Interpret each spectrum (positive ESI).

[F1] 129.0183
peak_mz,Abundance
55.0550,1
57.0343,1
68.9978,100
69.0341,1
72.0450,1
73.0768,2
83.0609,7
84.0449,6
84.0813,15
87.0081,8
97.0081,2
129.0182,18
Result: Losses from the precursor: C2H4O2 to 68.9978. Small ions: 87.0081 C3H3O3+. Eluted at 78 s.

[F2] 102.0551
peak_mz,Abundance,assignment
56.0502,21,C3H6N+ (CH2O2 lost)
56.9655,29,
57.0343,13,C3H5O+ (CH3NO lost)
58.0658,3,
60.0451,9,C2H6NO+ (C2H2O lost)
70.0133,3,
74.0606,7,C3H8NO+ (CO lost)
79.0184,16,
84.0449,12,C4H6NO+ (H2O lost)
85.0289,100,C4H5O2+ (NH3 lost)
87.0683,5,
88.0237,12,
97.0080,2,
102.0553,24,C4H8NO2+ (precursor)
Result: C4H8NO2+; most likely C4H7NO2 as [M+H]+. No structure assigned. Confidence 0.75. Eluted at 80 s.
Chance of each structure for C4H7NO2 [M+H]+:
  Acetoacetamide, CC(=O)CC(N)=O: 13%
  something else: 87%

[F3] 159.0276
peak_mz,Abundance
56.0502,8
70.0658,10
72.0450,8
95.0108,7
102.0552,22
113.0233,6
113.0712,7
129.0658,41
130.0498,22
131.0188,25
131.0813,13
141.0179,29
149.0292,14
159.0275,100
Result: Best ion formula, uncertain: C5H4N4NaO+. This ion alone may not settle the call. Eluted at 75 s.

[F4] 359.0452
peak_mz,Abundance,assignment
62.9824,7,
132.0029,3,
190.9924,35,
191.0174,100,C5H4N4NaO3+
199.9897,4,
204.0241,2,
209.0277,3,
217.1545,2,
227.0264,2,
245.0359,5,
269.0479,7,
301.0372,3,
352.0491,2,
359.0423,34,
Result: Likely Uric acid, O=c1[nH]c(=O)c2[nH]c(O)nc2[nH]1 (C5H4N4O3, [2M+Na]+). This ion alone may not settle the call. Confidence 0.80. Eluted at 76 s.

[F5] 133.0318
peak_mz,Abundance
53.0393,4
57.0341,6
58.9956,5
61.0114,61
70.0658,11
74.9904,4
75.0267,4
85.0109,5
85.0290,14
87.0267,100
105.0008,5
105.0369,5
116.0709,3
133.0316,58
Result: Losses from the precursor: CH2O2 to 87.0267, CH4S to 85.0290. Small ions: 85.0290 C4H5O2+, 57.0341 C3H5O+. Eluted at 77 s.

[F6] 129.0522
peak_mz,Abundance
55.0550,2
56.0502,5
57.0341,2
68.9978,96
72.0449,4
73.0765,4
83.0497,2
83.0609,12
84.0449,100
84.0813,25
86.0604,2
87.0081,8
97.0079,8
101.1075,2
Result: Small ions: 84.0449 C4H6NO+, 83.0609 C4H7N2+. Possible markers: 84.0449 (glutamate or glutamine fragment). Eluted at 80 s.

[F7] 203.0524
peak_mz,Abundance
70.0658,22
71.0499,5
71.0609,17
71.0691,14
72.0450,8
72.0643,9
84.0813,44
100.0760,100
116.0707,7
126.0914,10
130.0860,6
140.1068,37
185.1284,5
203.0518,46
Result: Not annotated. Eluted at 82 s.

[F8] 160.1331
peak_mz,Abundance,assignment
55.0550,12,C4H7+
56.0502,15,C3H6N+
60.0451,16,C2H6NO+
60.0815,27,C3H10N+
74.0606,23,C3H8NO+ (C5H10O lost)
86.0605,50,C4H8NO+ (C4H10O lost)
88.0397,27,C3H6NO2+ (C5H12 lost)
101.0600,30,C5H9O2+ (C3H9N lost)
102.0552,12,C4H8NO2+ (C4H10 lost)
114.0551,38,
118.0652,11,
132.0654,100,
142.0861,9,
160.1329,93,C8H18NO2+ (precursor)
Result: The ion is C8H18NO2+. Confidence 0.97. Eluted at 79 s.

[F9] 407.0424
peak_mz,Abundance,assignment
117.0399,6,
119.0190,5,
135.0501,4,
145.0342,15,
163.0448,4,
185.0663,6,C5H13O7+
189.0240,3,
213.0604,4,C6H13O8+
215.0159,100,C6H8NaO7+
239.0402,4,
257.0495,3,
301.0400,4,
371.0095,3,
389.0184,12,
Result: Likely Citric acid, O=C(O)CC(O)(CC(=O)O)C(=O)O (C6H8O7, [2M+Na]+). Class: Carboxylic acids and derivatives. This ion alone may not settle the call. Confidence 0.86. Eluted at 79 s.

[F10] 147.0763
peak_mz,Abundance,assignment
56.0501,3,
61.0290,3,
68.9978,25,C3HO2+ (C2H10N2O lost)
72.0814,8,C4H10N+ (CHNO3 lost)
74.0242,3,
84.0449,100,C4H6NO+ (CH5NO2 lost)
84.0813,31,
87.0082,11,C3H3O3+ (C2H8N2 lost)
101.0712,6,C4H9N2O+ (CH2O2 lost)
102.0555,5,C4H8NO2+ (CH3NO lost)
129.0181,40,
130.0498,78,C5H8NO3+ (NH3 lost)
130.0862,12,
147.0760,7,C5H11N2O3+ (precursor)
Result: Likely Glutamine, NC(=O)CCC(N)C(=O)O (C5H10N2O3, [M+H]+). Confidence 0.82. Eluted at 77 s.
Chance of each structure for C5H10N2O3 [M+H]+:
  Glutamine, NC(=O)CCC(N)C(=O)O: 82%
  [(1R)-1,4-diamino-4-oxobutyl] formate, NC(=O)CCC(N)OC=O: 4%
  something else: 14%

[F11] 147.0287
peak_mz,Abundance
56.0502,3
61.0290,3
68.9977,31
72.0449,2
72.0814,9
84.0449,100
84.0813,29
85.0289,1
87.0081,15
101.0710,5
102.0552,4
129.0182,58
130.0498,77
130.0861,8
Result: Losses from the precursor: H2O to 129.0182, C2H4O2 to 87.0081. Small ions: 87.0081 C3H3O3+, 84.0449 C4H6NO+. Possible markers: 84.0449 (glutamate or glutamine fragment). Eluted at 80 s.

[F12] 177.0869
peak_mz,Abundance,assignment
56.0503,48,C3H6N+
70.0658,1,
86.9934,1,
102.0553,100,C4H8NO2+ (C2H5NO2 lost)
105.0036,1,
113.0087,1,
131.0189,12,
131.0813,8,C5H11N2O2+ (CH2O2 lost)
132.0655,3,
149.0294,5,
159.0137,2,
159.0764,4,C6H11N2O3+ (H2O lost)
160.0605,4,
177.0868,16,C6H13N2O4+ (precursor)
Result: Likely Ethylenediaminediacetic acid, O=C(O)CNCCNCC(=O)O (C6H12N2O4, [M+H]+). Confidence 0.71. Eluted at 76 s.
Chance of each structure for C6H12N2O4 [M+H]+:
  Ethylenediaminediacetic acid, O=C(O)CNCCNCC(=O)O: 71%
  2-[2-aminoethyl(carboxymethyl)amino]acetic acid, NCCN(CC(=O)O)CC(=O)O: 11%
  something else: 18%

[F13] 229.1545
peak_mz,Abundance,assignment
58.0659,3,C3H8N+
59.0735,1,
60.0815,4,C3H10N+ protonated trimethylamine
68.0501,1,
70.0658,18,C4H8N+ pyrrolinium (proline/pyrrolidine immonium)
114.0551,3,C5H8NO2+
114.0918,1,
124.0756,2,C7H10NO+
126.0913,1,
142.0861,20,C7H12NO2+ (C4H9NO lost)
170.0808,1,C8H12NO3+ (C3H9N lost)
210.9850,1,
229.1544,100,C11H21N2O3+ (precursor)
Result: Likely Tmap, CC(C(=O)N1CCCC1C(=O)[O-])[N+](C)(C)C (C11H21N2O3, [M]+). Confidence 0.70. Eluted at 83 s.
Chance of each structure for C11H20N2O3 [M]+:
  Tmap, CC(C(=O)N1CCCC1C(=O)[O-])[N+](C)(C)C: 70%
  something else: 30%

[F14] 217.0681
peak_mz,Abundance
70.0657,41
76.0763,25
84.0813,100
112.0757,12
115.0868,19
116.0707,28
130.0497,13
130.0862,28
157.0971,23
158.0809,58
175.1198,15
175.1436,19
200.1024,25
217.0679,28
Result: Small ions: 112.0757 C6H10NO+. Eluted at 75 s.

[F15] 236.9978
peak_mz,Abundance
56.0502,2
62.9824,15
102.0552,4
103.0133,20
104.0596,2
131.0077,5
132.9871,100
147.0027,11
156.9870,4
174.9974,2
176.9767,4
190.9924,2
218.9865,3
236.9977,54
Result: Candidate ion formulas, none certain: C7H10O5PS+ (40% of fragment height). Eluted at 79 s.

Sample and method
Organism: Homo sapiens
Study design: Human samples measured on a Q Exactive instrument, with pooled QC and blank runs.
Sample: method: Q Exactive
Title: data grenoble-08-06-2020-blabla
Repository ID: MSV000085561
